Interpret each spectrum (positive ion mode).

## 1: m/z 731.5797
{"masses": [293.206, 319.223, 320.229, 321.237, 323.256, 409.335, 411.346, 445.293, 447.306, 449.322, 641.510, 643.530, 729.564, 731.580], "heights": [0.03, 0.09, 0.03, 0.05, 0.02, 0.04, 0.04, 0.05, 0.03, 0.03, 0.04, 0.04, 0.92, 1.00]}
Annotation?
Best ion formula, uncertain: C43H80NaO7+. This ion alone may not settle the call. Retention time: 12.4 min.

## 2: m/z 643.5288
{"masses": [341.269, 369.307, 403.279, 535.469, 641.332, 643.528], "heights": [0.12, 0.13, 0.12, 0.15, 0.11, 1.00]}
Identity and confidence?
Fragment formulas: 535.469 C34H63O4+, 341.269 C20H37O4+. Best ion formula, uncertain: C41H71O5+. Retention time: 12.7 min.

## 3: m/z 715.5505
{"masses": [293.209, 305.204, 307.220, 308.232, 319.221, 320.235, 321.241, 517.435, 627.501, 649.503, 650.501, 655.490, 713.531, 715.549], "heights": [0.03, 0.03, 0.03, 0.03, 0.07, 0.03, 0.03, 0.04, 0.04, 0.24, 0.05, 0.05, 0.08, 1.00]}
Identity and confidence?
Best ion formula, uncertain: C42H76NaO7+. (p = 0.59). Retention time: 11.9 min.

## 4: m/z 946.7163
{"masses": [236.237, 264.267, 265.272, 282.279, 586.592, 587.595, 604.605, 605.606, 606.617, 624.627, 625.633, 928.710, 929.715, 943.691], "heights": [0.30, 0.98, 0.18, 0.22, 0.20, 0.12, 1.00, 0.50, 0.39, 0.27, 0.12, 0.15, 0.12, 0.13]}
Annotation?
The ion is C52H100NO13+. (p = 0.99). Retention time: 13.1 min.

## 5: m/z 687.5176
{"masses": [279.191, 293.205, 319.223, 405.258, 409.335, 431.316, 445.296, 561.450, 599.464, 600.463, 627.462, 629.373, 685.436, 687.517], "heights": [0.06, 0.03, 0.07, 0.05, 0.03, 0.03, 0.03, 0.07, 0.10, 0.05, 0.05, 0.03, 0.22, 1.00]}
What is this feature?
Best ion formula, uncertain: C40H72NaO7+. A better scan would help confirm this. Retention time: 11.4 min.

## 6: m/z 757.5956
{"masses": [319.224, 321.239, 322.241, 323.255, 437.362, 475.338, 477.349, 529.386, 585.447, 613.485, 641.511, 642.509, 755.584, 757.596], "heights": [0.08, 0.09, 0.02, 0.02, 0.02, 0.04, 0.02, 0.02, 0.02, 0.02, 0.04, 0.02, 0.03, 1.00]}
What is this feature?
Fragments: 321.239 C18H34NaO3+, 319.224 C18H32NaO3+. Best ion formula, uncertain: C45H82NaO7+. Retention time: 12.9 min.

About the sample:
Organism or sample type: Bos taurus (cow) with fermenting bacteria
Instrument: maXis
Brand: Horizon
Method: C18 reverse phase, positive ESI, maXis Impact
Extract: ethanol-water (9:1)
Material: organic milk
Data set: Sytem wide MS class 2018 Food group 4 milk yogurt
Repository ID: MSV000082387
